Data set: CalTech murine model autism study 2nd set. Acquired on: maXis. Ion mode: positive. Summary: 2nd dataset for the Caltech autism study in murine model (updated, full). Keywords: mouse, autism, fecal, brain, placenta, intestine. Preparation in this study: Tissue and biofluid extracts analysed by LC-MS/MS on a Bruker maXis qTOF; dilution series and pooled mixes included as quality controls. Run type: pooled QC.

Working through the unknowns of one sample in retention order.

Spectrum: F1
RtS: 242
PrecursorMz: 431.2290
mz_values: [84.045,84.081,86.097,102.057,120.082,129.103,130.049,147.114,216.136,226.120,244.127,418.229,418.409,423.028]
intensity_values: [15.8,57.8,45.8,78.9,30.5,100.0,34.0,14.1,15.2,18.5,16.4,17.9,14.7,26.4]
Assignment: By mass alone: 129.103 C6H13N2O+, 86.097 C5H12N+, 84.081 C5H10N+, 84.045 C4H6NO+. Possible markers: 86.097 (leucine or isoleucine immonium), 84.081 (lysine or pipecolate immonium), 84.045 (glutamate or glutamine fragment).

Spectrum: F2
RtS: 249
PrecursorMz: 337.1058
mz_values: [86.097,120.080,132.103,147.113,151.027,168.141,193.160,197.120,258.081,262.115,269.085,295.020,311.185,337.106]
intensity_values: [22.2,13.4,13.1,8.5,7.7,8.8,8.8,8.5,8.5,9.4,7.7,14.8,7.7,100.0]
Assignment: By mass alone: 147.113 C6H15N2O2+, 132.103 C6H14NO2+, 86.097 C5H12N+. Possible markers: 86.097 (leucine or isoleucine immonium).

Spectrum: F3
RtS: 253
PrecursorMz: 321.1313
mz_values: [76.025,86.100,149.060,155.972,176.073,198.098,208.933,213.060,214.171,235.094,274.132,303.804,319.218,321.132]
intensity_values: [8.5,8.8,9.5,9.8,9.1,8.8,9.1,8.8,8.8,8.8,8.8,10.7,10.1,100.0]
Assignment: Tentative composition C15H22NaO6+. Another ion of the same compound would help confirm this.

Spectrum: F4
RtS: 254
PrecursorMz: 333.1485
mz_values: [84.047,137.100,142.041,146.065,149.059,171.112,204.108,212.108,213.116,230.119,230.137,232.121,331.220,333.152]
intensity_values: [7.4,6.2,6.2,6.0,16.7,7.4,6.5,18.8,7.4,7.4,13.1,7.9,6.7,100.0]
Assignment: No annotation.

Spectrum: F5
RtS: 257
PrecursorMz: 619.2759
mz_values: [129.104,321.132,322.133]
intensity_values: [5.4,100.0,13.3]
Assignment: Tentative composition C30H44NaO12+. This scan alone may not settle the call.
Assigned peaks: 321.132: C15H22NaO6+

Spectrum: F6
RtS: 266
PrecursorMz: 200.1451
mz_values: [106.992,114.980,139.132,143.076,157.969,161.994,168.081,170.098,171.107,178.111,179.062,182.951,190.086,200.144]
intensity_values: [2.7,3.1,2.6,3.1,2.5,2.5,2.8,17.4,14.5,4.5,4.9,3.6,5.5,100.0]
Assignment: By mass alone: 170.098 C12H12N+.

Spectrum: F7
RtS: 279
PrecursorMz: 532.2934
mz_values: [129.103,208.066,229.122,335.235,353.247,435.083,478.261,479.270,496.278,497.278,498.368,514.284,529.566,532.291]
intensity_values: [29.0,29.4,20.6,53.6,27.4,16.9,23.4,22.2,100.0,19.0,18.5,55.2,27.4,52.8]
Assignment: Losses from the precursor: H2O to 514.284, 3 H2O to 478.261. By mass alone: 129.103 C6H13N2O+.

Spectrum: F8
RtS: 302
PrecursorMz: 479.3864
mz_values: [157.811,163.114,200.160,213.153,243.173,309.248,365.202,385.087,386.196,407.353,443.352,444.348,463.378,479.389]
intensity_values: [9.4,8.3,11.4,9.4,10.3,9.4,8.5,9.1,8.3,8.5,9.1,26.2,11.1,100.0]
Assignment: Tentative composition C28H51N2O4+. This scan alone may not settle the call.

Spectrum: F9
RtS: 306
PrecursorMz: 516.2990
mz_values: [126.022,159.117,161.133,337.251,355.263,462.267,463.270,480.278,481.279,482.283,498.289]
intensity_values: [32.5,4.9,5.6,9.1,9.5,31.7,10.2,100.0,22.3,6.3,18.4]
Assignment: Composition C26H46NO7S+; not identified further. This scan alone may not settle the call.

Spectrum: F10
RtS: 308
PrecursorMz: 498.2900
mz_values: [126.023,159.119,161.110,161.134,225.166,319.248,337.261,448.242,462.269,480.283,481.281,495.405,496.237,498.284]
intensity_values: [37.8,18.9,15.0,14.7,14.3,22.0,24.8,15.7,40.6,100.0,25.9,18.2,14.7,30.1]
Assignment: Composition C26H44NO6S+; not identified further.

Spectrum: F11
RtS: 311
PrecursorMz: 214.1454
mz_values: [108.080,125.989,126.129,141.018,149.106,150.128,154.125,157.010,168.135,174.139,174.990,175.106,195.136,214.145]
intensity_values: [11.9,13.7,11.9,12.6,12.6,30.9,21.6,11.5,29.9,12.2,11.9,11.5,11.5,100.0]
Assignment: Composition C11H20NO3+; not identified further. This scan alone may not settle the call.

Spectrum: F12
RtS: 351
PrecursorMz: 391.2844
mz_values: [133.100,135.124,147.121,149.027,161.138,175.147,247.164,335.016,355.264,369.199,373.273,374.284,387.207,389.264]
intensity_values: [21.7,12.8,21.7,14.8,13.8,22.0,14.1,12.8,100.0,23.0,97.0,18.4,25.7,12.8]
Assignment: Composition C24H39O4+; not identified further.

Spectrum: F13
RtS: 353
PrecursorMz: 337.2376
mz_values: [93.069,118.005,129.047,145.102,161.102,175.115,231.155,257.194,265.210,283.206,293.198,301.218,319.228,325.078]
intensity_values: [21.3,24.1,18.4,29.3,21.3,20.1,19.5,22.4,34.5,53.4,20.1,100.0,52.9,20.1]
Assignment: Composition C20H33O4+; not identified further.

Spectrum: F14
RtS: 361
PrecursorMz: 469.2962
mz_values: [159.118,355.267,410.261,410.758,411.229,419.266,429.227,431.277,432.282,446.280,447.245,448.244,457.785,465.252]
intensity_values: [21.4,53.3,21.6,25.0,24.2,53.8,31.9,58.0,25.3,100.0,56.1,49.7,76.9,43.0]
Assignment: Tentative composition C29H41O5+. Much of the strong signal is not assigned to this ion.

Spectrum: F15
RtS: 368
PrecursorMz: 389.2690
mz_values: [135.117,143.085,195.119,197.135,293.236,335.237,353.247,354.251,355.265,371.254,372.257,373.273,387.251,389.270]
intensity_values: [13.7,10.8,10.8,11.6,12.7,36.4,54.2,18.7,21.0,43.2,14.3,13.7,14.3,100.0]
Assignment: Composition C24H37O4+; not identified further.

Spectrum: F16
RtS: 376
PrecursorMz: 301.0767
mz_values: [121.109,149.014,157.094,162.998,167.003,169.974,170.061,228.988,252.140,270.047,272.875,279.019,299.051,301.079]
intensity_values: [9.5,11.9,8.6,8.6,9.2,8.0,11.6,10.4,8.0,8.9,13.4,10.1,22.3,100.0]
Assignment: Tentative composition C18H15NaOP+. Another ion of the same compound would help confirm this.

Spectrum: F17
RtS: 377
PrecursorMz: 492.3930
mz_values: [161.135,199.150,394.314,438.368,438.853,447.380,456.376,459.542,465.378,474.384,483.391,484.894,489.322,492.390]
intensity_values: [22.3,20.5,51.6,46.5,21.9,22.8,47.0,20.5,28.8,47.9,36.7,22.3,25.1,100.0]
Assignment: Losses from the precursor: H2O to 474.384.

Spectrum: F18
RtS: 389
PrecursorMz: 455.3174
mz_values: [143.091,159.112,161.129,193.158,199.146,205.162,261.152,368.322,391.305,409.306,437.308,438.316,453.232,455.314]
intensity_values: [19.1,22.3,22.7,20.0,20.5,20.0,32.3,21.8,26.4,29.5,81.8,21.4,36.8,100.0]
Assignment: Losses from the precursor: H2O to 437.308. By mass alone: 161.129 C7H17N2O2+.

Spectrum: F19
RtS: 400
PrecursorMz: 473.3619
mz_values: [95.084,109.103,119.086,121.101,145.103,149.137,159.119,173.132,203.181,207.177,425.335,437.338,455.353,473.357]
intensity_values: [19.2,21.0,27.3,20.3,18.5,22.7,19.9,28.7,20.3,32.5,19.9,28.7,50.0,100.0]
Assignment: Losses from the precursor: H2O to 455.353. By mass alone: 145.103 C11H13+, 121.101 C9H13+, 119.086 C9H11+.

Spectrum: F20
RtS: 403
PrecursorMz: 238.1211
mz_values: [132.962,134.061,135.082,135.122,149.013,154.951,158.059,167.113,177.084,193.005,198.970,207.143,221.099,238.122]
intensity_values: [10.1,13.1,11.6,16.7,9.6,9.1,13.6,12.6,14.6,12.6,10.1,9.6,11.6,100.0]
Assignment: Tentative composition C14H17NNaO+. Another ion of the same compound would help confirm this.

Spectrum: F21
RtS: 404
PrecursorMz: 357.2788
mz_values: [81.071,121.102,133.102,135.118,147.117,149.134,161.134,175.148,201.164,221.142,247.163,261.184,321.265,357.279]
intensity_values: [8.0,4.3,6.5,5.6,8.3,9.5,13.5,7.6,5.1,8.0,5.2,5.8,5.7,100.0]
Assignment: Composition C24H37O2+; not identified further.

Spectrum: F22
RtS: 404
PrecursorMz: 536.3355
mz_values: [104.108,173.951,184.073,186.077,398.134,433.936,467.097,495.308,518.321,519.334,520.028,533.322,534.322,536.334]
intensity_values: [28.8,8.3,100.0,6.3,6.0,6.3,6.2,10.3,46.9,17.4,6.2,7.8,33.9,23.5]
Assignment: C26H51NO8P+; most likely C26H50NO8P as [M+H]+. No structure assigned. Class: Glycerophospholipids.
Assigned peaks: 104.108: C5H14NO+; 184.073: C5H15NO4P+; 536.334: C26H51NO8P+ precursor

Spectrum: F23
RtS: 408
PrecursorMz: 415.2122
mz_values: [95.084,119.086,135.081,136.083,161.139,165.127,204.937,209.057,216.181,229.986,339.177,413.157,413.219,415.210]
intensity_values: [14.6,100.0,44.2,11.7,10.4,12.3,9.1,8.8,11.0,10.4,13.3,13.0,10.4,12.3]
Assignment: Tentative composition C24H31O6+.
Possible structures (probability): Dimethyldibenzylidene sorbitol, Cc1ccc(C2OC3COC(c4ccc(C)c(C)c4)OC3C(C(O)CO)O2)cc1C as [M+H]+ 0.21; CCc1ccc(C2OC3COC(c4ccc(CC)cc4)OC3C(C(O)CO)O2)cc1 as [M+H]+ 0.13; Schizandrin, COc1cc2c(c(OC)c1OC)-c1c(cc(OC)c(OC)c1OC)CC(C)(O)C(C)C2 as [M+H-H2O]+ 0.08; Cc1ccc(C2OC3COC(c4ccc(C)cc4C)OC3C(C(O)CO)O2)c(C)c1 as [M+H]+ 0.05; Cc1cccc(C2OC3COC(c4cccc(C)c4C)OC3C(C(O)CO)O2)c1C as [M+H]+ 0.05; not listed 0.48
Assigned peaks: 119.086: C9H11+; 135.081: C9H11O+; 165.127: C11H17O+; 415.210: C24H31O6+ precursor

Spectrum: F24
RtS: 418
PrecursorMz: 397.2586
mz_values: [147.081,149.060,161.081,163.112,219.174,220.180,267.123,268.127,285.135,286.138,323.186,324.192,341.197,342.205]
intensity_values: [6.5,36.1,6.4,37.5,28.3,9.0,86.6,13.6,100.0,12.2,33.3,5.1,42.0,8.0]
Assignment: Tentatively CC(C)(C)c1cc(CCC(=O)OCC(CO)(CO)CO)cc(C(C)(C)C)c1O or a related isomer (C22H36O6, [M+H]+). Class: Fatty Acyls.
Possible structures for C22H36O6 [M+H]+ (probability): CC(C)(C)c1cc(CCC(=O)OCC(CO)(CO)CO)cc(C(C)(C)C)c1O 0.45; not listed 0.55
Assigned peaks: 147.081: C10H11O+; 149.060: C9H9O2+; 161.081: C7H13O4+; 163.112: C11H15O+; 219.174: C15H23O+; 267.123: C14H19O5+; 285.135: C14H21O6+; 323.186: C18H27O5+ (loss of C4H10O); 341.197: C18H29O6+ (loss of C4H8)

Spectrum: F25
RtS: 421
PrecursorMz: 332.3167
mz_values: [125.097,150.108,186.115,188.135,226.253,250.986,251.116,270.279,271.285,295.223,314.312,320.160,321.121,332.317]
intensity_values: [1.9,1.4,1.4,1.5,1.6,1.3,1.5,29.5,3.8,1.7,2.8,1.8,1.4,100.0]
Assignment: Tentative composition C19H42NO3+.

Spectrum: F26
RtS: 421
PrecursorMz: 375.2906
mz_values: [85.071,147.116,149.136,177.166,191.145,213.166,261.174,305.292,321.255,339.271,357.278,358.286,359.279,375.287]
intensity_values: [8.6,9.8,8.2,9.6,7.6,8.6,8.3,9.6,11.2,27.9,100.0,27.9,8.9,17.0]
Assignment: Composition C24H39O3+; not identified further.

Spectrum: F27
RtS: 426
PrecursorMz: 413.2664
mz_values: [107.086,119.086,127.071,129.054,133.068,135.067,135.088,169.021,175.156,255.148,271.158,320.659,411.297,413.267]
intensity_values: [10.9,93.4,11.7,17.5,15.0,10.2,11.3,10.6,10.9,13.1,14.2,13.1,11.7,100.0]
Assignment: Tentative composition C24H38NaO4+.
Assigned peaks: 107.086: C8H11+; 119.086: C9H11+; 129.054: C6H9O3+; 135.067: C5H11O4+; 413.267: C24H38NaO4+ precursor

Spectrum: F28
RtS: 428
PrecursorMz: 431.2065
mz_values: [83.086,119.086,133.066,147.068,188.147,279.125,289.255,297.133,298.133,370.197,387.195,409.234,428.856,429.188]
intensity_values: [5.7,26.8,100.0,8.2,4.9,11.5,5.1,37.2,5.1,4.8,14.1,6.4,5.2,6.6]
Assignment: Tentative composition C24H31O7+. This scan alone may not settle the call.
Assigned peaks: 83.086: C6H11+; 119.086: C9H11+; 133.066: C9H9O+; 279.125: C15H19O5+

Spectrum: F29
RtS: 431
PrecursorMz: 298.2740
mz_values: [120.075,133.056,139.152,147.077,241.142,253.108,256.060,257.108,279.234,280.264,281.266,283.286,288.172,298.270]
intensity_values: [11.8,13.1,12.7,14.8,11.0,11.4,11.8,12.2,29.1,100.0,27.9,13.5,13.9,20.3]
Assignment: Composition C18H36NO2+; not identified further. Much of the strong signal is not assigned to this ion.
